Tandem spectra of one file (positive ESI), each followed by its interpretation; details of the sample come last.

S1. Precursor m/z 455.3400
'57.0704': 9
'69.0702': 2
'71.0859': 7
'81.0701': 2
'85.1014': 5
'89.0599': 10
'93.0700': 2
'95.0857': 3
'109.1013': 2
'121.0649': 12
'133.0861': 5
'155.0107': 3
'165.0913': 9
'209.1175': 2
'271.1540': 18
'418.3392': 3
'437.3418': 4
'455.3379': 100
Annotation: Small ions: 133.0861 C6H13O3+, 121.0649 C8H9O+, 109.1013 C8H13+, 95.0857 C7H11+, 93.0700 C7H9+, 89.0599 C4H9O2+, 85.1014 C6H13+, 81.0701 C6H9+, 71.0859 C5H11+, 69.0702 C5H9+, 57.0704 C4H9+. tR 305 s.

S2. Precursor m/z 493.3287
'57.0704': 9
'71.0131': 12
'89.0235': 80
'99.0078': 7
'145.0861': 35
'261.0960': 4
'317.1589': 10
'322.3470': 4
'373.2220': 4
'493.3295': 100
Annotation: Tentative composition C30H46NaO4+. A better scan would help confirm this. (p = 0.80). tR 305 s.
Possible structures for C30H46O4 [M+Na]+ (probability): enoxolone, CC1(C(=O)O)CCC2(C)CCC3(C)C(=CC(=O)C4C5(C)CCC(O)C(C)(C)C5CCC43C)C2C1 (0.15); something else (0.85)
Peaks: m/z 57.0704 C4H9+; m/z 71.0131 C3H3O2+; m/z 89.0235 C3H5O3+; m/z 99.0078 C4H3O3+; m/z 145.0861 C7H13O3+; m/z 493.3295 precursor

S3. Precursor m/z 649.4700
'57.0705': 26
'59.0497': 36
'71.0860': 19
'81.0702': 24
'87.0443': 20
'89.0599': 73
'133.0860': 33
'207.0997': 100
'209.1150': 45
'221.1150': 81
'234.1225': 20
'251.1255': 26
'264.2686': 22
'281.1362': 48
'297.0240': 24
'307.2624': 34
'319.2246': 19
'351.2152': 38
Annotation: Small ions: 89.0599 C4H9O2+, 87.0443 C4H7O2+, 81.0702 C6H9+, 71.0860 C5H11+, 59.0497 C3H7O+, 57.0705 C4H9+. tR 305 s.

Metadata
Organism or sample type: Homo sapiens
Acquired on: Q Exactive
Time: day 6
Method: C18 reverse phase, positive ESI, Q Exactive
Extract: ethanol-water (9:1)
Material: feces
